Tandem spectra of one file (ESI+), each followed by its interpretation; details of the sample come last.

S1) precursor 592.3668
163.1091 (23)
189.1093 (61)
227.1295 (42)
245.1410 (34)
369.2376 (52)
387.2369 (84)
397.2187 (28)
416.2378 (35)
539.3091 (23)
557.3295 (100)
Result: The ion is C29H54NO11+. This scan alone may not settle the call. (p = 0.94). Retention time: 5.2 min.
Annotated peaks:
  m/z 557.3295 C29H49O10+
  m/z 416.2378 C21H36O8+•
  m/z 387.2369 C20H35O7+
  m/z 245.1410 C15H19NO2+•
  m/z 227.1295 C15H17NO+•

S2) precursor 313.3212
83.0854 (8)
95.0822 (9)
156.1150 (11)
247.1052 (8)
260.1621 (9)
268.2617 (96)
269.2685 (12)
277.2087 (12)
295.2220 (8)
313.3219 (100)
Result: Likely formula C19H40N2O ([M+H]+, ion C19H41N2O+). (p = 0.70). Retention time: 5.3 min.
Candidates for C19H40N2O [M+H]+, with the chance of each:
  N-[3-(dimethylamino)propyl]tetradecanamide, CCCCCCCCCCCCCC(=O)NCCCN(C)C: 0.13
  N-[2-(dimethylamino)ethyl]pentadecanamide, CCCCCCCCCCCCCCC(=O)NCCN(C)C: 0.09
  something else: 0.78
Annotated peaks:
  m/z 313.3219 precursor
  m/z 268.2617 C17H34NO+
  m/z 83.0854 C6H11+

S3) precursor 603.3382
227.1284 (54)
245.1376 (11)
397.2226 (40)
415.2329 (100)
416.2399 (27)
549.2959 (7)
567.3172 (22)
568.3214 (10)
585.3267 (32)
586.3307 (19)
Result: Ion formula probably C30H51O12+. Retention time: 5.3 min.
Annotated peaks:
  m/z 586.3307 C30H50O11+•
  m/z 585.3267 C30H49O11+
  m/z 567.3172 C30H47O10+
  m/z 416.2399 C21H36O8+•
  m/z 415.2329 C21H35O8+
  m/z 397.2226 C21H33O7+
  m/z 245.1376 C12H21O5+
  m/z 227.1284 C12H19O4+

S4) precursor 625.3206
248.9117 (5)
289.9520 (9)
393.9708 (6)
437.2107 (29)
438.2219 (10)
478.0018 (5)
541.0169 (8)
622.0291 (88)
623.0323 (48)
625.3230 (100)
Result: Ion formula probably C30H50NaO12+. This scan alone may not settle the call. Some main peaks are unassigned, so the spectrum may be mixed. Retention time: 5.3 min.

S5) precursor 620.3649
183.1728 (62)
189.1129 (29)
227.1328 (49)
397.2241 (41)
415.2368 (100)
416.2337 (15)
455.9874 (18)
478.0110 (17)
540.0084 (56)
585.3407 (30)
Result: Ion formula probably C30H54NO12+. This scan alone may not settle the call. Some main peaks are unassigned, so the spectrum may be mixed. Retention time: 5.3 min.

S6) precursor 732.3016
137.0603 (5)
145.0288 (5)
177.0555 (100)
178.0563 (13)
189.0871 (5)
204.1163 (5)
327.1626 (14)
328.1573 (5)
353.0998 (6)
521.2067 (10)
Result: Ion formula probably C40H46NO12+. (p = 0.58). Retention time: 5.3 min.
Candidates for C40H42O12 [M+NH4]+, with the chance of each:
  COc1cc(C=CC(=O)OCC(Cc2ccc(O)c(OC)c2)C(COC(=O)C=Cc2ccc(O)c(OC)c2)Cc2ccc(O)c(OC)c2)ccc1O: 0.38
  COc1cc(C=CC(=O)Oc2ccc(CC(CO)C(CO)Cc3ccc(OC(=O)C=Cc4ccc(O)c(OC)c4)c(OC)c3)cc2OC)ccc1O: 0.04
  something else: 0.58
Annotated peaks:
  m/z 521.2067 C37H29O3+
  m/z 353.0998 C20H17O6+
  m/z 328.1573 C12H26NO9+
  m/z 327.1626 C13H27O9+
  m/z 177.0555 C10H9O3+
  m/z 145.0288 C9H5O2+
  m/z 137.0603 C8H9O2+

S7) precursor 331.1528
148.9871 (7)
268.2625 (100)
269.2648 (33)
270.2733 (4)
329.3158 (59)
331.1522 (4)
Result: Ion formula probably C14H28NaO5S+. Another ion of the same compound would help confirm this. Some main peaks are unassigned, so the spectrum may be mixed. Retention time: 5.3 min.

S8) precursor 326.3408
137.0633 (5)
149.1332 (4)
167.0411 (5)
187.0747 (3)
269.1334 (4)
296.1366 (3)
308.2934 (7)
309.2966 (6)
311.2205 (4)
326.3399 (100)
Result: Ion formula probably C21H44NO+. This scan alone may not settle the call. Retention time: 5.4 min.

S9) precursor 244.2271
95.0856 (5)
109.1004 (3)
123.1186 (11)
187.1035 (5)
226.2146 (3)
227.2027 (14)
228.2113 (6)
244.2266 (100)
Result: Ion formula probably C14H30NO2+. This scan alone may not settle the call. Retention time: 5.4 min.

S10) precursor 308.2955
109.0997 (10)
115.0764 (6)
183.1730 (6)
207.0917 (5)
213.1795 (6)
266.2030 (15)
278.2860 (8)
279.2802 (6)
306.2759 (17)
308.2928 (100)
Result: Ion formula probably C20H38NO+. Possibly formed in the source. Retention time: 5.4 min.

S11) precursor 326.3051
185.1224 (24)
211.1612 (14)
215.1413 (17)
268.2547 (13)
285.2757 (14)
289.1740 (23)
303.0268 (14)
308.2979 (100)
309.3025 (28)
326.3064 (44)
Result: The ion is C20H40NO2+. Retention time: 5.4 min.

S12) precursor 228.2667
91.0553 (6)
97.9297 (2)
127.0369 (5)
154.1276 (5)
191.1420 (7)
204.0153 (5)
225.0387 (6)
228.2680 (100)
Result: Ion formula probably C15H34N+. This scan alone may not settle the call. Retention time: 5.4 min.

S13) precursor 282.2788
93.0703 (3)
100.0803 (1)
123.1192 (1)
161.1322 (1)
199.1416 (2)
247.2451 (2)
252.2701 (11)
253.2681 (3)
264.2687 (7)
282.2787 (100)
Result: Likely formula C18H35NO ([M+H]+, ion C18H36NO+). (p = 0.87). Retention time: 5.5 min.
Annotated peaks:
  m/z 282.2787 precursor
  m/z 264.2687 C18H34N+
  m/z 252.2701 C17H34N+
  m/z 93.0703 C7H9+

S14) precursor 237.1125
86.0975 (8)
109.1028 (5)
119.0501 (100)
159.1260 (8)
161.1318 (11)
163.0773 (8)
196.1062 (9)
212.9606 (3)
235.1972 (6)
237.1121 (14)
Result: Ion formula probably C13H17O4+. (p = 0.70). Retention time: 5.5 min.
Candidates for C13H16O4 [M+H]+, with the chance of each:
  [(2R,3R)-3-hydroxyoxolan-2-yl]methyl 4-methylbenzoate, Cc1ccc(C(=O)OCC2OCCC2O)cc1: 0.14
  (1-ethoxy-1-oxopropan-2-yl) 4-methylbenzoate, CCOC(=O)C(C)OC(=O)c1ccc(C)cc1: 0.05
  something else: 0.81
Annotated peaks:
  m/z 237.1121 precursor
  m/z 119.0501 C8H7O+

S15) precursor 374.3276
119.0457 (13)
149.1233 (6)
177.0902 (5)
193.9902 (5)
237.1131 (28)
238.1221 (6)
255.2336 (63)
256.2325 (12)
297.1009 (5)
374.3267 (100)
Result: Ion formula probably C21H44NO4+. This scan alone may not settle the call. (p = 0.73). Retention time: 5.5 min.
Annotated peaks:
  m/z 374.3267 precursor
  m/z 255.2336 C16H31O2+

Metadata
Sample origin: Homo sapiens
Mass spectrometer: maXis
Preparation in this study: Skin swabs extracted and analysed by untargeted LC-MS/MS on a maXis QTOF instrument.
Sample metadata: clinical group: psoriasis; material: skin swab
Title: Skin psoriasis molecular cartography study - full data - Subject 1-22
